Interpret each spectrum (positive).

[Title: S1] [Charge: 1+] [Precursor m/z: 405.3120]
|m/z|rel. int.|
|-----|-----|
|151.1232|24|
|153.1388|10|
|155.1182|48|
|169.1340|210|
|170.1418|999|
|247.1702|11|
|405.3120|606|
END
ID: Formula candidates: C24H41N2O3+ (100% of fragment height). If right, neutral C24H40N2O3, [M+H]+. Assuming C24H41N2O3+: main product ions: 169.1340 C9H17N2O+, 155.1182 C8H15N2O+. Eluted at 920 s.

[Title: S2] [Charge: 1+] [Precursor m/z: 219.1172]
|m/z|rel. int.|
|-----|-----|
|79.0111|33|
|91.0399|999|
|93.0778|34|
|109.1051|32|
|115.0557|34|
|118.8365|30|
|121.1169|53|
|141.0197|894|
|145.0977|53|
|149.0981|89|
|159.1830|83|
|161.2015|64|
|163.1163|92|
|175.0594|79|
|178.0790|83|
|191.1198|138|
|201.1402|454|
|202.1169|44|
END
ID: Ion formula probably C17H15+. A better scan would help confirm this. Some main peaks are unassigned, so the spectrum may be mixed. Eluted at 1001 s.

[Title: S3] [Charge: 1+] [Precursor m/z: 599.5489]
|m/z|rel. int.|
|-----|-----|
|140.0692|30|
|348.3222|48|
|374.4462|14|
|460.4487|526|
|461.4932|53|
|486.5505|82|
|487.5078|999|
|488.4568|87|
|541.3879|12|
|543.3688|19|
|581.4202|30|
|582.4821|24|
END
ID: The ion is C35H67N8+. A better scan would help confirm this. Eluted at 1031 s.

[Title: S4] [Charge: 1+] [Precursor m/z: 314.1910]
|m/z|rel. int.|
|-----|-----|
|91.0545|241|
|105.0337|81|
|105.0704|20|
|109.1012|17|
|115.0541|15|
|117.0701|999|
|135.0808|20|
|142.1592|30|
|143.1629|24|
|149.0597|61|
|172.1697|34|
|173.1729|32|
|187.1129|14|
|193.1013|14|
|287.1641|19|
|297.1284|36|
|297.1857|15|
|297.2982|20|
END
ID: Ion formula probably C23H24N+. Eluted at 1009 s.
Annotated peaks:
  91.0545: C7H7+
  117.0701: C9H9+

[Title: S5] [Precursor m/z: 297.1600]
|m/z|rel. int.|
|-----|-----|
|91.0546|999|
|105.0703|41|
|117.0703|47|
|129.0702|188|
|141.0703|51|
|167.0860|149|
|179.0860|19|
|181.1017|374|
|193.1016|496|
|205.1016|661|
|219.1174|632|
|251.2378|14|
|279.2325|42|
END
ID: Low-mass fragments fit 141.0703 C11H9+, 129.0702 C10H9+, 91.0546 C7H7+. Possible markers: 91.0546 (benzyl or tropylium). Eluted at 998 s.

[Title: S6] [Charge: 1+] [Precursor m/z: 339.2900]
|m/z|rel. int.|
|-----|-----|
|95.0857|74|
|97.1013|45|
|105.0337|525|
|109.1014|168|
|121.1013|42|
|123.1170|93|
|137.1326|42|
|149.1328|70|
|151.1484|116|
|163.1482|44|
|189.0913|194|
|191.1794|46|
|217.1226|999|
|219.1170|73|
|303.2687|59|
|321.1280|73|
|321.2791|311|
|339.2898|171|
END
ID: The ion is C21H39O3+. Eluted at 1012 s.

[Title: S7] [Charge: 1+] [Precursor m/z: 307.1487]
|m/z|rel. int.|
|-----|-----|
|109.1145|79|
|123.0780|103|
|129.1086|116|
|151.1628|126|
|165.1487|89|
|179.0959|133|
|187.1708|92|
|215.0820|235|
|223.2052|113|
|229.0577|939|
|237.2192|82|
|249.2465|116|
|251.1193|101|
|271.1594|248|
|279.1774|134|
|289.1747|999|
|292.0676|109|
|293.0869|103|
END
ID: Ion formula probably C24H19+. A better scan would help confirm this. Eluted at 1011 s.

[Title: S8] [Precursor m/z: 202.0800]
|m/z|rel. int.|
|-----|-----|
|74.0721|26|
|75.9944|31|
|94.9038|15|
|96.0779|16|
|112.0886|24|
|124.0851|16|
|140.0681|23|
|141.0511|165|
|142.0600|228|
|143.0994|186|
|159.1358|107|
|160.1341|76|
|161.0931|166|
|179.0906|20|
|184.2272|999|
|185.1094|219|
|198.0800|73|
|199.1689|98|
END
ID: Precursor loses C2H4O2 to 142.0600. Eluted at 907 s.

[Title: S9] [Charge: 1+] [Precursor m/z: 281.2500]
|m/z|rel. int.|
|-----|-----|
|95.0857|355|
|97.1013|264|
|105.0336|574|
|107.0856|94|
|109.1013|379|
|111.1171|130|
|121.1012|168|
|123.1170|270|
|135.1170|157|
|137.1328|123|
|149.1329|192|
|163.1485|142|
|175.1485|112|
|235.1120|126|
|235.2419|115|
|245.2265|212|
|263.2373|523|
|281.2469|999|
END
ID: No confident match or formula. Eluted at 951 s.

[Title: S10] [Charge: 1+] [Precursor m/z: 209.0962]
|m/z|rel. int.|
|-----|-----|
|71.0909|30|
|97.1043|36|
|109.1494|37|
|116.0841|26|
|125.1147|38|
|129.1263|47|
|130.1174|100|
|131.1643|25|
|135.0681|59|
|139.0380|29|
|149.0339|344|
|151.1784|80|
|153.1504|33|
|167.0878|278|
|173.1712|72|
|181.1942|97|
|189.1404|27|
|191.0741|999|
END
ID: The ion is C15H13O+. A better scan would help confirm this. Some main peaks are unassigned, so the spectrum may be mixed. Eluted at 977 s.

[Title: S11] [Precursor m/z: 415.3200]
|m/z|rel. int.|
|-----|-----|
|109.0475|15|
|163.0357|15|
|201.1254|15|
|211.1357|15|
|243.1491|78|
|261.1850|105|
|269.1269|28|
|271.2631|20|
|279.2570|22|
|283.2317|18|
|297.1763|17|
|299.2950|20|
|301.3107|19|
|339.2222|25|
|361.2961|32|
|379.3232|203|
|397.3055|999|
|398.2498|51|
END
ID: C27H43O3+; most likely C27H42O3 as [M+H]+. No structure assigned. Eluted at 956 s.

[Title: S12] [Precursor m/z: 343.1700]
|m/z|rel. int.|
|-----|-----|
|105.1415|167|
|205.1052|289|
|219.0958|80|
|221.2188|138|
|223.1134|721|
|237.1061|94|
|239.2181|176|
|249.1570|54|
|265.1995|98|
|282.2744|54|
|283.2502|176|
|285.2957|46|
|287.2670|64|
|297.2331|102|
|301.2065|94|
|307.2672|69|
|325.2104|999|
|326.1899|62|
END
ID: Ion formula probably C24H23O2+. A better scan would help confirm this. Some main peaks are unassigned, so the spectrum may be mixed. Eluted at 957 s.

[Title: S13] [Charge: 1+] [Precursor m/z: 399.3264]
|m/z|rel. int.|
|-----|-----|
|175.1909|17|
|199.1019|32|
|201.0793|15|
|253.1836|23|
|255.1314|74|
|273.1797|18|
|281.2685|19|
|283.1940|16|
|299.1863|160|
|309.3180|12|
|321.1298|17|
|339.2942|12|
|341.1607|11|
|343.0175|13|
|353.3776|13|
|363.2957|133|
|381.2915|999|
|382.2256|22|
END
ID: The ion is C27H43O2+. A better scan would help confirm this. Some main peaks are unassigned, so the spectrum may be mixed. Eluted at 915 s.

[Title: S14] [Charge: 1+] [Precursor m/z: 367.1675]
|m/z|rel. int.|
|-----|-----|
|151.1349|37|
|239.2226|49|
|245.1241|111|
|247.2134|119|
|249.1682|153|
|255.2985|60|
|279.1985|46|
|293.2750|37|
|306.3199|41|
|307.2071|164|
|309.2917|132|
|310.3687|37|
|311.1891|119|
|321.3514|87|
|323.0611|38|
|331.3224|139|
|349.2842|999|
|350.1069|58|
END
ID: Ion formula probably C24H24NaO2+. This ion alone may not settle the call. Eluted at 998 s.

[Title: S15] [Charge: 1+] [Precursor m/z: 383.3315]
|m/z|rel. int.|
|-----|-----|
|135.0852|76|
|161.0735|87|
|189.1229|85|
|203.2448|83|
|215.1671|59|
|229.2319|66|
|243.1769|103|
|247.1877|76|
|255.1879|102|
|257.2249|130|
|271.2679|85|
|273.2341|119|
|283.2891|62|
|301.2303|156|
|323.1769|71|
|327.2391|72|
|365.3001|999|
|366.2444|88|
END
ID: The ion is C27H43O+. A better scan would help confirm this. Some main peaks are unassigned, so the spectrum may be mixed. Eluted at 950 s.

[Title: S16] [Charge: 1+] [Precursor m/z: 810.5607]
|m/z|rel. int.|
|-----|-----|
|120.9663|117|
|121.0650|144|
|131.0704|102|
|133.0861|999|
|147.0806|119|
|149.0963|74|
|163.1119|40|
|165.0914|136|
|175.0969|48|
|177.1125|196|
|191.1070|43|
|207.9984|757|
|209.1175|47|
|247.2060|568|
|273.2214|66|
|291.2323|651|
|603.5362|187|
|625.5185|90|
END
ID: Tentatively CCCCCCCCCc1ccc(OCCOCCOCCOCCOCCOCCOCCOCCOCCOCCOCCOCCOCCO)cc1 or a related isomer (C41H76O14, [M+NH4]+). Eluted at 996 s.
Possible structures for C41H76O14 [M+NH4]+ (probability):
  CCCCCCCCCc1ccc(OCCOCCOCCOCCOCCOCCOCCOCCOCCOCCOCCOCCOCCO)cc1 0.38
  CCC(C)CCC(CC)c1ccc(OCCOCCOCCOCCOCCOCCOCCOCCOCCOCCOCCOCCOCCO)cc1 0.06
  CCCCCCC(C)(C)c1ccc(OCCOCCOCCOCCOCCOCCOCCOCCOCCOCCOCCOCCOCCO)cc1 0.05
  CCCCCC(C)(CC)c1ccc(OCCOCCOCCOCCOCCOCCOCCOCCOCCOCCOCCOCCOCCO)cc1 0.04
  not listed 0.47
Annotated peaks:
  121.0650: C8H9O+
  131.0704: C6H11O3+
  133.0861: C6H13O3+
  147.0806: C10H11O+
  149.0963: C10H13O+
  163.1119: C11H15O+
  165.0914: C10H13O2+
  175.0969: C8H15O4+
  177.1125: C8H17O4+
  191.1070: C12H15O2+
  209.1175: C12H17O3+
  247.2060: C17H27O+
  273.2214: C19H29O+
  291.2323: C19H31O2+
  603.5362: C39H71O4+

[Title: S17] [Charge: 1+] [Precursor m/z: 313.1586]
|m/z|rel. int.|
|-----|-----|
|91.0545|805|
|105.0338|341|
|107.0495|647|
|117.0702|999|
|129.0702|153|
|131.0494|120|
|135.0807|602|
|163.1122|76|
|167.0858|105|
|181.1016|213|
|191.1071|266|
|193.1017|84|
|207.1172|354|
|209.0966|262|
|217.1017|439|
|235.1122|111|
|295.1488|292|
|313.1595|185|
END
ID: C23H21O+; most likely C23H20O as [M+H]+. No structure assigned. Eluted at 925 s.
Annotated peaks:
  91.0545: C7H7+
  105.0338: C7H5O+
  107.0495: C7H7O+
  117.0702: C9H9+
  129.0702: C10H9+
  131.0494: C9H7O+
  135.0807: C9H11O+
  163.1122: C11H15O+
  167.0858: C13H11+
  181.1016: C14H13+
  193.1017: C15H13+
  207.1172: C16H15+
  209.0966: C15H13O+
  217.1017: C17H13+ loss of C6H8O
  235.1122: C17H15O+ loss of C6H6
  295.1488: C23H19+ loss of H2O
  313.1595: C23H21O+ precursor

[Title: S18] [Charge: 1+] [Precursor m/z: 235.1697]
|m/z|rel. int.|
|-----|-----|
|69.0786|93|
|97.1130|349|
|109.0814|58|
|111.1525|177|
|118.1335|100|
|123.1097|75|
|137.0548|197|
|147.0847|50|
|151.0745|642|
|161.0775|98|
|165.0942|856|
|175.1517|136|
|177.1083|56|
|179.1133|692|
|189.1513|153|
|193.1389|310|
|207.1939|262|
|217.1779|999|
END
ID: The ion is C15H23O2+. A better scan would help confirm this. Some main peaks are unassigned, so the spectrum may be mixed. Eluted at 938 s.

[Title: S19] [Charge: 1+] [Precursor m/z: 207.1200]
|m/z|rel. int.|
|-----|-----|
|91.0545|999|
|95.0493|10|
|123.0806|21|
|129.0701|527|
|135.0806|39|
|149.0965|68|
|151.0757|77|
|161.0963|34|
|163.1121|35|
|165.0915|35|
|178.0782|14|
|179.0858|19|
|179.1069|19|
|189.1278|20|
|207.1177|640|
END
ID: Low-mass fragments fit 91.0545 C7H7+. Possible markers: 91.0545 (benzyl or tropylium). Formula candidates: C13H19S+ (45% of fragment height). Eluted at 1027 s.

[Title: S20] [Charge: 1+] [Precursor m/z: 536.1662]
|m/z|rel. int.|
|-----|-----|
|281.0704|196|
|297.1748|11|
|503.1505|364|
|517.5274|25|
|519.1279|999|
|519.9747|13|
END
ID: Reads as siloxane background ion. A better scan would help confirm this. Eluted at 941 s.

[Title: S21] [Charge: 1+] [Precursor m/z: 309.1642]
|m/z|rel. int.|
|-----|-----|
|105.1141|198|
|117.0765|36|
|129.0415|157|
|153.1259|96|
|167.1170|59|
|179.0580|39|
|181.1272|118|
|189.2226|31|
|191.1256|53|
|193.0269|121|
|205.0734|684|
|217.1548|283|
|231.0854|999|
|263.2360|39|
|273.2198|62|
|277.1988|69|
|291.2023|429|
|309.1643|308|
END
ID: The ion is C24H21+. A better scan would help confirm this. Some main peaks are unassigned, so the spectrum may be mixed. Eluted at 987 s.

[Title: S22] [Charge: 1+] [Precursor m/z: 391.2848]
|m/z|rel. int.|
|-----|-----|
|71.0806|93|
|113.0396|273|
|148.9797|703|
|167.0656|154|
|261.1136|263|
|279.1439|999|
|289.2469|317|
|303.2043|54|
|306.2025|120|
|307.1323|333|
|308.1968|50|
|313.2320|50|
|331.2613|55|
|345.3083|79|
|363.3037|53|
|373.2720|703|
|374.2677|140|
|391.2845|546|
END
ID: Ion formula probably C24H39O4+. Some main peaks are unassigned, so the spectrum may be mixed. Eluted at 1022 s.

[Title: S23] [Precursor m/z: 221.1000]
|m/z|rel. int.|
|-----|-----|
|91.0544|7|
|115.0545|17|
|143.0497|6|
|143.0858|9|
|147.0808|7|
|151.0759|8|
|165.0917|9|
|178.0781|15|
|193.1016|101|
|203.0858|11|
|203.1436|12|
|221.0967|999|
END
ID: Low-mass fragments fit 143.0858 C11H11+, 115.0545 C9H7+, 91.0544 C7H7+. Eluted at 959 s.

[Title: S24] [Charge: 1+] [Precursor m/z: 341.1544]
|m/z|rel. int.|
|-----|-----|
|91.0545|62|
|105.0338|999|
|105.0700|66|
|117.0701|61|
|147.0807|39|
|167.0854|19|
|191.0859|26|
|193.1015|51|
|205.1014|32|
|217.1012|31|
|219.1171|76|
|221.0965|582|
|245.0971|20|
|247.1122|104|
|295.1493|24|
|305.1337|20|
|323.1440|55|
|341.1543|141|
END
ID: Ion formula probably C24H21O2+. Eluted at 931 s.
Annotated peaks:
  91.0545: C7H7+
  105.0338: C7H5O+
  105.0700: C8H9+
  117.0701: C9H9+
  193.1015: C15H13+
  219.1171: C17H15+
  221.0965: C16H13O+
  247.1122: C18H15O+ loss of C6H6O
  323.1440: C24H19O+ loss of H2O
  341.1543: C24H21O2+ precursor

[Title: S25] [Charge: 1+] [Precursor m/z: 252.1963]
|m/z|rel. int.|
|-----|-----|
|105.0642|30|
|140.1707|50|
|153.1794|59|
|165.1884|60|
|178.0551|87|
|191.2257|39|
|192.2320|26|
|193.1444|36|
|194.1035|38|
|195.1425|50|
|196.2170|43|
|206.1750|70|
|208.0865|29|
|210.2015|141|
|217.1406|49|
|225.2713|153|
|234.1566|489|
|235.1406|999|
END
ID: Ion formula probably C15H26NO2+. Some main peaks are unassigned, so the spectrum may be mixed. Eluted at 903 s.

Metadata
Source: Homo sapiens
MS platform: LTQ Orbitrap Velos
Study design: Lipidomics of primary human airway epithelial cells infected with recombinant icMERS-CoV or mock-treated, sampled over a 0 to 48 h time course. The design compares infected with time-matched mock cells to define the host lipid response.
Extract: MPLEx chloroform/methanol, lipid phase
Treatment: mock infection
Material: primary human airway epithelial cells
Time: 0 h
Method: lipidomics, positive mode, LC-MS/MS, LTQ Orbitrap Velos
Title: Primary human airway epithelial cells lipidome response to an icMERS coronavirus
